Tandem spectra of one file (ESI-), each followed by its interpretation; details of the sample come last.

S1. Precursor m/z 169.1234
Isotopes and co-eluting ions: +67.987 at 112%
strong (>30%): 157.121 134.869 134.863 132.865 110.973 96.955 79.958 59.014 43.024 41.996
Tentative composition C10H17O2-. Some main peaks are unassigned, so the spectrum may be mixed. Elutes at 46 s.

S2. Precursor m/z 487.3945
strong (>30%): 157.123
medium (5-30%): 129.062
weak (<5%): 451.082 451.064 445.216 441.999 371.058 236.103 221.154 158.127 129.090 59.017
Tentative formulas, best first: C27H55N2O3S- 0.17. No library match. Elutes at 47 s.

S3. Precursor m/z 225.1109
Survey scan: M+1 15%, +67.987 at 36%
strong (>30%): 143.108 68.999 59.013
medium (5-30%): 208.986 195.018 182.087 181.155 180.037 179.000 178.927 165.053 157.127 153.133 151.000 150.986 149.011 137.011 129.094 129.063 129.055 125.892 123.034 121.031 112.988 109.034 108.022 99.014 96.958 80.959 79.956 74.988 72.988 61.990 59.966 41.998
Tentative composition C10H18NaO4-. Another ion of the same compound would help confirm this. Confidence 0.78. Elutes at 49 s.
Annotated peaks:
- 59.013 = C2H3O2-
- 68.999 = C3HO2-
- 129.055 = C6H9O3- (C4H9NaO lost)
- 143.108 = C8H15O2- (C2H3NaO2 lost)
- 165.053 = C7H10NaO3- (C3H8O lost)

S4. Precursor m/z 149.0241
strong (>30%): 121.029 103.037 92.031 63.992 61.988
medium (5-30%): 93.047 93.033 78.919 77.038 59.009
Tentative composition C8H5O3-. Some main peaks are unassigned, so the spectrum may be mixed. Elutes at 52 s.

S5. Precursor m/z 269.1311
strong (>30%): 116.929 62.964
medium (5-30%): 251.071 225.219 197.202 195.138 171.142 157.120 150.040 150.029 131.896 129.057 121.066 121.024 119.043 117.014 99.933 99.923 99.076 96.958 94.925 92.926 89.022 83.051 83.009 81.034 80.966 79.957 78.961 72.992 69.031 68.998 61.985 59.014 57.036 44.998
Small ions: 59.014 C2H3O2-, 57.036 C3H5O-. No confident formula. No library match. Elutes at 53 s.

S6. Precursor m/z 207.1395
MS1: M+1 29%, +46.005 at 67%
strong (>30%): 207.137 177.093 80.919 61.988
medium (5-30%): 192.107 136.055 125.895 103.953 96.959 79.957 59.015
Ion formula C13H19O2-; adduct and structure open. Possibly formed in the source. Some main peaks are unassigned, so the spectrum may be mixed. Elutes at 59 s.

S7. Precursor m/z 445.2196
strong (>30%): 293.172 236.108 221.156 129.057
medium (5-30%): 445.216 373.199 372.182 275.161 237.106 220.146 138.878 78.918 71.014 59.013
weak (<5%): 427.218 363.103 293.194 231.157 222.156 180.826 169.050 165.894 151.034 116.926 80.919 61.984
Small ions: 71.014 C3H3O2-, 59.013 C2H3O2-. Tentative formulas, best first: C20H33N2O9- 0.09. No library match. Elutes at 59 s.

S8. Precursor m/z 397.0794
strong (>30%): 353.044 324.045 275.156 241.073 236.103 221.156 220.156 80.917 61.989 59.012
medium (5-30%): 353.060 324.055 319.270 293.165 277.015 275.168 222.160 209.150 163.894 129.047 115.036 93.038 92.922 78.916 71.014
Small ions: 71.014 C3H3O2-, 59.012 C2H3O2-. No confident formula. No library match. Elutes at 60 s.

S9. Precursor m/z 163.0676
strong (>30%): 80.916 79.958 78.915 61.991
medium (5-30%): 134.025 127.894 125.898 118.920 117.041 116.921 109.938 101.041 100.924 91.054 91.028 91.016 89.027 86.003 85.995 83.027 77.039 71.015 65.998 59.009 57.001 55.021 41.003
Small ions: 55.021 C3H3O-. No confident formula. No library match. Elutes at 68 s.

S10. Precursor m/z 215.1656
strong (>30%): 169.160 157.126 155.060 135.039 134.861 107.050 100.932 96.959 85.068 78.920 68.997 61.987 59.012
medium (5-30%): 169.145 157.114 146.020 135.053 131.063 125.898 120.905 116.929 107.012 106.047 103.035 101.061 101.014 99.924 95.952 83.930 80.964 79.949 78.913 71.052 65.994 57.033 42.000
Tentative composition C12H23O3-. Some main peaks are unassigned, so the spectrum may be mixed. The spectrum may be mixed. Elutes at 69 s.

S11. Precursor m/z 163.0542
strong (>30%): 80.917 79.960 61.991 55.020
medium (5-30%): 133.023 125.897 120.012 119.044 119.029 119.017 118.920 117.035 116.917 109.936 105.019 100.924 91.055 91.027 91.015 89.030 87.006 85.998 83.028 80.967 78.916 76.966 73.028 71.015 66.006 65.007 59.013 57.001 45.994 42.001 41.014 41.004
Small ions: 71.015 C3H3O2-, 59.013 C2H3O2-, 55.020 C3H3O-, 41.004 C2HO-. No confident formula. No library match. Elutes at 70 s.

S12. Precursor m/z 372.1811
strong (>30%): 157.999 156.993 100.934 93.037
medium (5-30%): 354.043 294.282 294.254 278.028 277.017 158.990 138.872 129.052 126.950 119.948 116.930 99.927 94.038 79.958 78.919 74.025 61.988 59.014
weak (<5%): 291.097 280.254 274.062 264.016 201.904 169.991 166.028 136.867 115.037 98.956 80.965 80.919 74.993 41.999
Small ions: 74.025 C2H4NO2-, 59.014 C2H3O2-. No confident formula. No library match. The spectrum may be mixed. Elutes at 75 s.

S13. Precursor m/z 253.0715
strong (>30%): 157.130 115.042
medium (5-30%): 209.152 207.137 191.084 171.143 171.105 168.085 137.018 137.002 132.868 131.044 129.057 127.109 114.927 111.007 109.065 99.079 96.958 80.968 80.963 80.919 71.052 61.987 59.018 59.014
Small ions: 71.052 C4H7O-, 59.014 C2H3O2-. No confident formula. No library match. Elutes at 77 s.

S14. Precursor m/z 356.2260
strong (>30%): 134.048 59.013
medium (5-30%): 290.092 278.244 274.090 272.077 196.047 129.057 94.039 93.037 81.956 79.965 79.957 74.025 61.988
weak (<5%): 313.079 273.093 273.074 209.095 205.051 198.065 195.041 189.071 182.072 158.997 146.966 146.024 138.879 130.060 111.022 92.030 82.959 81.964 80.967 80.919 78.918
Small ions: 74.025 C2H4NO2-, 59.013 C2H3O2-. No confident formula. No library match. Elutes at 80 s.

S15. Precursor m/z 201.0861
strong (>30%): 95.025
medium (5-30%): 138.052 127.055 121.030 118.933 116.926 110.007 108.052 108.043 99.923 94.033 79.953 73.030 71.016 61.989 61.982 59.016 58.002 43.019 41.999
Small ions: 73.030 C3H5O2-, 43.019 C2H3O-. No confident formula. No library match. Elutes at 86 s.

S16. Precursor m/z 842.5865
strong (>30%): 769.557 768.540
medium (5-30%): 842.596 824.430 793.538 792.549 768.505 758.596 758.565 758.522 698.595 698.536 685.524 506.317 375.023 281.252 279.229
No confident formula. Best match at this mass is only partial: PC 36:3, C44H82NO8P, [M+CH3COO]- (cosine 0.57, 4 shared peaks). Elutes at 88 s.

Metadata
Organism: Homo sapiens
Instrument: ABI Sciex 6600 TripleTOF
Sample: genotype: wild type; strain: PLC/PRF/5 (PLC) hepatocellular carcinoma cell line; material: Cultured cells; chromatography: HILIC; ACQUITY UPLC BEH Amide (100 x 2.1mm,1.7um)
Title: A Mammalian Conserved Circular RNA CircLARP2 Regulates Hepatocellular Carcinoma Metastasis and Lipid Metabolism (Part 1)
